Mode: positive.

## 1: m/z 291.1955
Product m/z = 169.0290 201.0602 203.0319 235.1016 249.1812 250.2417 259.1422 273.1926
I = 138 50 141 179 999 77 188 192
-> Ion formula C18H27O3+; adduct and structure open. This scan alone may not settle the call. Some main peaks are unassigned, so the spectrum may be mixed. Elutes at 12.2 min.

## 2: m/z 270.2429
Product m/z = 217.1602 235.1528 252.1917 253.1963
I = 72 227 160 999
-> Ion formula C16H32NO2+; adduct and structure open. This scan alone may not settle the call. Some main peaks are unassigned, so the spectrum may be mixed. Elutes at 11.6 min.

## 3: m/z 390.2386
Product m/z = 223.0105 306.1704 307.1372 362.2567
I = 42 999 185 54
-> Ranked ion formulas (unconfirmed): C21H32N3O4+ (score 0.12, explains 50%). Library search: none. Elutes at 11.7 min.

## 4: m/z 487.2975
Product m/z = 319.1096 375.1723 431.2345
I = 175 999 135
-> Tentatively CC(C)(C)c1cc2c(c(C(C)(C)C)c1)OP(=O)(O)Oc1c(cc(C(C)(C)C)cc1C(C)(C)C)C2 (C29H43O4P, [M+H]+). Likely class: Organic phosphoric acids and derivatives. Estimated probability 0.53. Elutes at 11.5 min.
Possible structures for C29H43O4P [M+H]+ (probability): CC(C)(C)c1cc2c(c(C(C)(C)C)c1)OP(=O)(O)Oc1c(cc(C(C)(C)C)cc1C(C)(C)C)C2 0.53; CC(C)(C)c1ccc2c(C(C)(C)C)c1Cc1c(C(C)(C)C)ccc(c1C(C)(C)C)OP(=O)(O)O2 0.04; COP1(=O)Oc2c(cc(C(C)(C)C)cc2C(C)(C)C)-c2cc(C(C)(C)C)cc(C(C)(C)C)c2O1 0.04; CC(C)(C)c1cc2c(c(C(C)(C)C)c1)Cc1c(cc(C(C)(C)C)cc1C(C)(C)C)OP(=O)(O)O2 0.04; something else 0.35
Fragment ions: 431.2345 C25H36O4P+ loss of C4H8; 375.1723 C21H28O4P+; 319.1096 C17H20O4P+

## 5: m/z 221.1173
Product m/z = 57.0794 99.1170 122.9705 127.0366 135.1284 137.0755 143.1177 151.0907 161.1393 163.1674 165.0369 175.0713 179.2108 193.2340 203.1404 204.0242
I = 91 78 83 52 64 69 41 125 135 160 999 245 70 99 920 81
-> Best ion formula, uncertain: C13H17O3+. Some main peaks are unassigned, so the spectrum may be mixed. Elutes at 11.5 min.

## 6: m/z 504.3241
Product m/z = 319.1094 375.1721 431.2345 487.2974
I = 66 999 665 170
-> Best ion formula, uncertain: C29H47NO4P+. Estimated probability 0.59. Elutes at 11.5 min.
Possible structures for C29H43O4P [M+NH4]+ (probability): CC(C)(C)c1cc2c(c(C(C)(C)C)c1)OP(=O)(O)Oc1c(cc(C(C)(C)C)cc1C(C)(C)C)C2 0.47; something else 0.53
Fragment ions: 487.2974 C29H44O4P+ loss of NH3; 431.2345 C25H36O4P+ loss of C4H11N; 375.1721 C21H28O4P+; 319.1094 C17H20O4P+

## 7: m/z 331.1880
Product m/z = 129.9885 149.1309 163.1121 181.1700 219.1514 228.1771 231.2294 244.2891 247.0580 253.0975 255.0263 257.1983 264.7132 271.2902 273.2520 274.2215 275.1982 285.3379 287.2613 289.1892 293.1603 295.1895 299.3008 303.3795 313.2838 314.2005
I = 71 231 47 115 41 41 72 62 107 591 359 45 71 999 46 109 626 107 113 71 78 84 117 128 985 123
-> Best ion formula, uncertain: C18H28NaO4+. Elutes at 12.1 min.

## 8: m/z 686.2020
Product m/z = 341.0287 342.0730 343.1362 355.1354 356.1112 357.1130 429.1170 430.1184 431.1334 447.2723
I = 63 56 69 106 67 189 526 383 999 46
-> Reads as siloxane background ion. This scan alone may not settle the call. Estimated probability 0.93. Elutes at 12.4 min.

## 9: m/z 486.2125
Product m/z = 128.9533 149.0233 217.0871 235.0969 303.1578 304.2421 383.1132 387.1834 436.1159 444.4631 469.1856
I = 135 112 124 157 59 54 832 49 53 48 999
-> Ion C26H32NO8+, likely [M+NH4]+ of C26H28O8; structure open. Estimated probability 0.78. Elutes at 12.1 min.
Possible structures for C26H28O8 [M+NH4]+ (probability): CC1(C)COC(=O)c2ccc(cc2)C(=O)OCC(C)(C)COC(=O)c2ccc(cc2)C(=O)OC1 0.23; CC1(C)COC(=O)c2cccc(c2)C(=O)OCC(C)(C)COC(=O)c2cccc(c2)C(=O)OC1 0.20; CC1(C)COC(=O)c2ccccc2C(=O)OCC(C)(C)COC(=O)c2ccccc2C(=O)OC1 0.17; O=C1OCCCCCOC(=O)c2ccc(cc2)C(=O)OCCCCCOC(=O)c2ccc1cc2 0.04; something else 0.36
Fragment ions: 469.1856 C26H29O8+ loss of NH3; 383.1132 C21H19O7+; 235.0969 C13H15O4+; 149.0233 C8H5O3+

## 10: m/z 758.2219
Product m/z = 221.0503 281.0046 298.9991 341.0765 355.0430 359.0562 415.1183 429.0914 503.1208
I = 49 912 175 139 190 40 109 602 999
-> Reads as siloxane background ion. This scan alone may not settle the call. Estimated probability 0.93. Elutes at 12.2 min.

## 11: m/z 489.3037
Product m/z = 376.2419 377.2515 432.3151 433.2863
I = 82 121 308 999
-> Best ion formula, uncertain: C29H44O4P+. What was isolated is the M+2 isotope of that ion. Estimated probability 0.61. Elutes at 12.4 min.

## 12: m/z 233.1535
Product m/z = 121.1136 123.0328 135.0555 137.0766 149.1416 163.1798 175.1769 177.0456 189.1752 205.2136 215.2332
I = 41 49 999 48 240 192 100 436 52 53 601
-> Best ion formula, uncertain: C15H21O2+. This scan alone may not settle the call. Some main peaks are unassigned, so the spectrum may be mixed. Elutes at 12.0 min.

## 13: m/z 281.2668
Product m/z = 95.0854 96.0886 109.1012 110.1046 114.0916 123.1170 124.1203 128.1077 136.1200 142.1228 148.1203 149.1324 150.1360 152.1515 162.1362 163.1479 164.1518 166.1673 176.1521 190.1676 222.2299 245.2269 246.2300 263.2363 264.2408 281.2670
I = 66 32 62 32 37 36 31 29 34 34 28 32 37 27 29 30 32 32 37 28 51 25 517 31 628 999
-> Ion formula C18H34NO+; adduct and structure open. What was isolated is the M+1 isotope of that ion. Elutes at 11.8 min.

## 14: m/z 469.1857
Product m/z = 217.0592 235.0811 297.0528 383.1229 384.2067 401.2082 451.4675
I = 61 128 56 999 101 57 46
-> Best ion formula, uncertain: C26H29O8+. This ion alone may not settle the call. Some main peaks are unassigned, so the spectrum may be mixed. Elutes at 12.2 min.

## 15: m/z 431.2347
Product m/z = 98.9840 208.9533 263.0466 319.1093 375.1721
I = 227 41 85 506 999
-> Precursor loses C4H8 to 375.1721. Ranked ion formulas (unconfirmed): C25H36O4P+ (score 0.43, explains 77%). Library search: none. Elutes at 11.9 min.

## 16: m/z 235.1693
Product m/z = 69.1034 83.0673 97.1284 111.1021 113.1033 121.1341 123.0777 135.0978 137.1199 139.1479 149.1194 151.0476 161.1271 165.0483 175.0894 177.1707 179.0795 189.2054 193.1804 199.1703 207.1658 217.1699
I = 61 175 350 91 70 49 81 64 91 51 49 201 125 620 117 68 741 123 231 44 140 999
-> Ion formula C15H23O2+; adduct and structure open. This scan alone may not settle the call. Some main peaks are unassigned, so the spectrum may be mixed. Elutes at 11.9 min.

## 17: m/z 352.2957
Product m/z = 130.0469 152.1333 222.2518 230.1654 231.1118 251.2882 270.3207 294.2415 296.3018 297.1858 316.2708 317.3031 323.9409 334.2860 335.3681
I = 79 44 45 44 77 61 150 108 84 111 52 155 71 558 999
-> Best ion formula, uncertain: C20H38N3O2+. This scan alone may not settle the call. Some main peaks are unassigned, so the spectrum may be mixed. Elutes at 12.1 min.

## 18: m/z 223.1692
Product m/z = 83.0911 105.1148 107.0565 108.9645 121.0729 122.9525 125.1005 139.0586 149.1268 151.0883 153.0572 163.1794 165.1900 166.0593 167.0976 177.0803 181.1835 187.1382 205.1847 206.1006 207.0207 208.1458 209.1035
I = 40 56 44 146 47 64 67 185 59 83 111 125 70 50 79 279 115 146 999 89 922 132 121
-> Reads as siloxane background ion. This scan alone may not settle the call. Estimated probability 0.93. Elutes at 12.3 min.

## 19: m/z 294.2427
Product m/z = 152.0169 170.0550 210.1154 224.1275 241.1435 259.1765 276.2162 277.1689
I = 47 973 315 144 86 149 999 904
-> Ion formula C18H32NO2+; adduct and structure open. This scan alone may not settle the call. Some main peaks are unassigned, so the spectrum may be mixed. Elutes at 11.9 min.

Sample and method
Source: Homo sapiens
Acquired on: LTQ Orbitrap Velos
Preparation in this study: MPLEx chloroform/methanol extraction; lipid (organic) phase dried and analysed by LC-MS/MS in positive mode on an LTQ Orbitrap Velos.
Sample metadata: method: lipidomics, positive mode; material: Calu-3 2B4 cells; treatment: MERS-CoV delta16 mutant infection; time: 18 hours
Title: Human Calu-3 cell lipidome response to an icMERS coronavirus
